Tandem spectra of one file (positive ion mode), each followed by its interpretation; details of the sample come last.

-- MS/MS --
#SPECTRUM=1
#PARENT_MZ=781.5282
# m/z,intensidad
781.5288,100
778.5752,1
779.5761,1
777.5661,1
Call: Ion formula probably C38H78NaO14+. Another ion of the same compound would help confirm this. Observed at 6.4 min.

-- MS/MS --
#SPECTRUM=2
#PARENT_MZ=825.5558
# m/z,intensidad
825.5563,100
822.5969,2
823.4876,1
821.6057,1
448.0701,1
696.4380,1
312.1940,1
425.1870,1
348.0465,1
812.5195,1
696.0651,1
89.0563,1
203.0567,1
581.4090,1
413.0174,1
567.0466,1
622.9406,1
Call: Ion formula probably C40H82NaO15+. Another ion of the same compound would help confirm this. Observed at 6.4 min.

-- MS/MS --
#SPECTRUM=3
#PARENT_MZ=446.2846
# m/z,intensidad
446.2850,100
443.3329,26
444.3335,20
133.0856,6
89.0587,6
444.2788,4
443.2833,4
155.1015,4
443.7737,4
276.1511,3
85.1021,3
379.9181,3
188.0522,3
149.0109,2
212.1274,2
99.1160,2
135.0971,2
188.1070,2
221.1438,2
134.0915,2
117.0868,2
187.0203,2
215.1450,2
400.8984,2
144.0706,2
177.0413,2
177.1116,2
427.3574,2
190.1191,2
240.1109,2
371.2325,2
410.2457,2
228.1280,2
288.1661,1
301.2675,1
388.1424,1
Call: By mass alone: 133.0856 C6H13O3+, 99.1160 C7H15+. Possible markers: 133.0856 (polyethylene glycol unit). No confident formula. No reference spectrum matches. Observed at 6.4 min.

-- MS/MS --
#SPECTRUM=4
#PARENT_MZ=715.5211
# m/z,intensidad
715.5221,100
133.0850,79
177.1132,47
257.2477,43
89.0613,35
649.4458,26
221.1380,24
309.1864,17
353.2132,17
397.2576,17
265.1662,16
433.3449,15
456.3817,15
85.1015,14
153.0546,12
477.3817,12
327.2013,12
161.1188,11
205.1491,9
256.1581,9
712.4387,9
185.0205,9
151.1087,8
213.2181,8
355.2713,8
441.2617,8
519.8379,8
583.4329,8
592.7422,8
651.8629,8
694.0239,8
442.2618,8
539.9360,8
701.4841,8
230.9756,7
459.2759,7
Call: Ion formula probably C36H75O13+. This scan alone may not settle the call. Observed at 6.4 min.

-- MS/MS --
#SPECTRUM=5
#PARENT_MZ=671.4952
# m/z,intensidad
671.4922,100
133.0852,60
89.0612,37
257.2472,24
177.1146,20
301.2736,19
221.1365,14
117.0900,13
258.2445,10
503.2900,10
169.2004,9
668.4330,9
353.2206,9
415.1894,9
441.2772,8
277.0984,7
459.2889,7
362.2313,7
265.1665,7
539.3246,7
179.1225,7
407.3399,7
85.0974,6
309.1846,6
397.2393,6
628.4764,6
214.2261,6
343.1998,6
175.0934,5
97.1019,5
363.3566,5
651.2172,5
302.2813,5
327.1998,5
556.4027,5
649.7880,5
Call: Likely formula C34H70O12 ([M+H]+, ion C34H71O12+). Observed at 6.4 min.

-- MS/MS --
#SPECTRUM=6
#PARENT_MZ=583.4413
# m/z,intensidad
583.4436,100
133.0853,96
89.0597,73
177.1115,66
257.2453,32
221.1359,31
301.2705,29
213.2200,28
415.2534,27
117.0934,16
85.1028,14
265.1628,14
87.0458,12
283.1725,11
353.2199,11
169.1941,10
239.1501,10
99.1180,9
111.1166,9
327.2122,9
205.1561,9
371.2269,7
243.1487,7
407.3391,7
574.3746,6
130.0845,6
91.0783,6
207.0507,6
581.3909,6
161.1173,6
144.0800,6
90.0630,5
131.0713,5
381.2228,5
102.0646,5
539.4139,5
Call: Tentatively Polidocanol, CCCCCCCCCCCCOCCOCCOCCOCCOCCOCCOCCOCCOCCO or a related isomer (C30H62O10, [M+H]+). Estimated probability 0.57. Observed at 6.4 min.
Structure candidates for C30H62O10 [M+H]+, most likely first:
- Polidocanol, CCCCCCCCCCCCOCCOCCOCCOCCOCCOCCOCCOCCOCCO (57%)
- something else (43%)
Peaks:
- 583.4436 precursor
- 539.4139 C28H59O9+ (loss of C2H4O)
- 415.2534 C18H39O10+ (loss of C12H24)
- 371.2269 C16H35O9+
- 213.2200 C14H29O+
- 177.1115 C8H17O4+
- 169.1941 C12H25+
- 161.1173 C8H17O3+
- 133.0853 C6H13O3+
- 111.1166 C8H15+
- 89.0597 C4H9O2+

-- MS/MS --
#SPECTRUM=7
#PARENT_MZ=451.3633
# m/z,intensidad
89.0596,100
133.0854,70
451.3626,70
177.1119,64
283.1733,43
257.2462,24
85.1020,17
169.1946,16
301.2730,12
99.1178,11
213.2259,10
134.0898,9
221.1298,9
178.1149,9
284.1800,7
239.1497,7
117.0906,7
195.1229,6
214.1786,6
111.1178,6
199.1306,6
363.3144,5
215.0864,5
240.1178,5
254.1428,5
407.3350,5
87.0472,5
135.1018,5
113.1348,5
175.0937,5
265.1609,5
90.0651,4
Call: Tentatively Hexaethylene glycol monododecyl ether, CCCCCCCCCCCCOCCOCCOCCOCCOCCOCCO or a related isomer (C24H50O7, [M+H]+). Class: Organooxygen compounds. Estimated probability 0.53. Observed at 6.4 min.
Structure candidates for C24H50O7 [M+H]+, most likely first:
- Hexaethylene glycol monododecyl ether, CCCCCCCCCCCCOCCOCCOCCOCCOCCOCCO (53%)
- something else (47%)
Peaks:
- 451.3626 precursor
- 407.3350 C22H47O6+ (loss of C2H4O)
- 301.2730 C18H37O3+ (loss of C6H14O4)
- 257.2462 C16H33O2+ (loss of C8H18O5)
- 195.1229 C8H19O5+
- 169.1946 C12H25+
- 135.1018 C6H15O3+
- 117.0906 C6H13O2+

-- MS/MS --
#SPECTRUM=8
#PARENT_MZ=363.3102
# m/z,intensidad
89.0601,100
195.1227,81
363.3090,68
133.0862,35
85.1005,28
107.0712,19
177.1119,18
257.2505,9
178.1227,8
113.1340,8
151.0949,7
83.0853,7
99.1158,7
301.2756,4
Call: Tentatively 3,6,9,12-Tetraoxatetracosan-1-ol, CCCCCCCCCCCCOCCOCCOCCOCCO or a related isomer (C20H42O5, [M+H]+). Class: Organooxygen compounds. Estimated probability 0.57. Observed at 6.5 min.
Structure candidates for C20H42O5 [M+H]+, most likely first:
- 3,6,9,12-Tetraoxatetracosan-1-ol, CCCCCCCCCCCCOCCOCCOCCOCCO (40%)
- something else (60%)
Peaks:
- 363.3090 precursor
- 195.1227 C8H19O5+ (loss of C12H24)
- 99.1158 C7H15+
- 85.1005 C6H13+
- 83.0853 C6H11+

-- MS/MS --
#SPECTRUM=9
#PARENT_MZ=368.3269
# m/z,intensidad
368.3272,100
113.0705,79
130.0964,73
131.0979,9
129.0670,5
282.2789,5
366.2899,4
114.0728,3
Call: Ion formula probably C21H42N3O2+. Another ion of the same compound would help confirm this. Estimated probability 0.57. Observed at 6.5 min.
Peaks:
- 368.3272 precursor
- 282.2789 C18H36NO+ (loss of C3H6N2O)
- 130.0964 C5H12N3O+
- 113.0705 C5H9N2O+

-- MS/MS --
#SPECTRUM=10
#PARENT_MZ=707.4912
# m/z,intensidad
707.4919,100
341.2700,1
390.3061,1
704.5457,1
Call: Ion formula probably C46H69NaO2P+. This scan alone may not settle the call. Observed at 6.5 min.

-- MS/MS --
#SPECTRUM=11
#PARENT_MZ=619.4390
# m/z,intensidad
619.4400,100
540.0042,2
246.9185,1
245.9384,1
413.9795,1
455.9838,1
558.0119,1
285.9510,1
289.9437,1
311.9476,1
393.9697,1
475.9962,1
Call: Composition C31H64NaO10+; not identified further. Another ion of the same compound would help confirm this. Observed at 6.5 min.

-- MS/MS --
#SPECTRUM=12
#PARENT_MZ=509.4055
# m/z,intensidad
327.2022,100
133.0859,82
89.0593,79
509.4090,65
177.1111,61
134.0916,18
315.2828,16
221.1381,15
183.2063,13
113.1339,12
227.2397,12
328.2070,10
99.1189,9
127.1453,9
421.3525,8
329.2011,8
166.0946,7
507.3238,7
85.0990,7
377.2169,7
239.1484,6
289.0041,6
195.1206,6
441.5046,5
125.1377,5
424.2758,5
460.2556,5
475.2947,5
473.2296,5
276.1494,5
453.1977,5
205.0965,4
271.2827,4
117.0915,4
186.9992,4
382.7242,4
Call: Formula candidates: C27H57O8+ (score 0.55, explains 52%). The first would be C27H56O8 as [M+H]+. If C27H57O8+: fragment formulas: 421.3525 C23H49O6+, 327.2022 C14H31O8+, 239.1484 C10H23O6+, 117.0915 C6H13O2+. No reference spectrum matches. Observed at 6.6 min.

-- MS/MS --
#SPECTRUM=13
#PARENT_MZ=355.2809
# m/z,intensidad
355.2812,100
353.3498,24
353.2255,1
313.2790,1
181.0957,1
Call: Ion formula probably C19H40NaO4+. Another ion of the same compound would help confirm this. Observed at 6.6 min.

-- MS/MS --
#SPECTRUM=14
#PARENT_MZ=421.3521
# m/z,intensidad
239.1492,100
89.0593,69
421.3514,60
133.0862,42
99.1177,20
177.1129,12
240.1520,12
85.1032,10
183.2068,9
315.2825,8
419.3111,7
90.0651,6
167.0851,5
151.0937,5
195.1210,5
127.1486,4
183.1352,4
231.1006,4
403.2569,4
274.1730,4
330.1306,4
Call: Likely formula C23H48O6 ([M+H]+, ion C23H49O6+). This scan alone may not settle the call. Estimated probability 0.78. Observed at 6.6 min.
Structure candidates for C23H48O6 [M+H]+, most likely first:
- 2-[2-[2-[2-(2-tridecoxyethoxy)ethoxy]ethoxy]ethoxy]ethanol, CCCCCCCCCCCCCOCCOCCOCCOCCOCCO (34%)
- CCCCCCCOCCOCCOCCOCCOCCOCCCCCC (3%)
- CCCCCCCCOCCOCCOCCOCCOCCOCCCCC (3%)
- CCCCCCCCC(CCCC)OCCOCCOCCOCCOCCO (3%)
- something else (57%)
Peaks:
- 421.3514 precursor
- 239.1492 C10H23O6+ (loss of C13H26)
- 127.1486 C9H19+

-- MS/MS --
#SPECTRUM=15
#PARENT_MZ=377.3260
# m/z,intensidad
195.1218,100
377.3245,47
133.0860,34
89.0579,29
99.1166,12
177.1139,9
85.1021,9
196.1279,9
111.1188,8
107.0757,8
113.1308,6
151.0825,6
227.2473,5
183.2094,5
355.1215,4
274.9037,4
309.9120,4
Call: Likely formula C21H44O5 ([M+H]+, ion C21H45O5+). This scan alone may not settle the call. Estimated probability 0.76. Observed at 6.6 min.
Structure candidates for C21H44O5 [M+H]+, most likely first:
- 2-[2-[2-(2-tridecoxyethoxy)ethoxy]ethoxy]ethanol, CCCCCCCCCCCCCOCCOCCOCCOCCO (28%)
- 1-[2-[2-[2-(2-pentoxyethoxy)ethoxy]ethoxy]ethoxy]octane, CCCCCCCCOCCOCCOCCOCCOCCCCC (3%)
- 1-[2-[2-[2-(2-hexoxyethoxy)ethoxy]ethoxy]ethoxy]heptane, CCCCCCCOCCOCCOCCOCCOCCCCCC (3%)
- something else (66%)
Peaks:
- 377.3245 precursor
- 195.1218 C8H19O5+ (loss of C13H26)
- 99.1166 C7H15+

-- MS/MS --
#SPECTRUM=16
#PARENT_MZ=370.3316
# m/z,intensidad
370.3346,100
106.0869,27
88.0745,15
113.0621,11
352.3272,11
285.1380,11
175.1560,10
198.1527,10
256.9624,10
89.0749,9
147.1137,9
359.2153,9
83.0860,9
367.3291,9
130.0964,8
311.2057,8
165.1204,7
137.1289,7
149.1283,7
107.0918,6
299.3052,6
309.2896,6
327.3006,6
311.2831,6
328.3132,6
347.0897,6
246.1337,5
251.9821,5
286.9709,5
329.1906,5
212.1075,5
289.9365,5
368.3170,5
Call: By mass alone: 149.1283 C6H17N2O2+, 83.0860 C6H11+. No confident formula. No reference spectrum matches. Observed at 6.6 min.
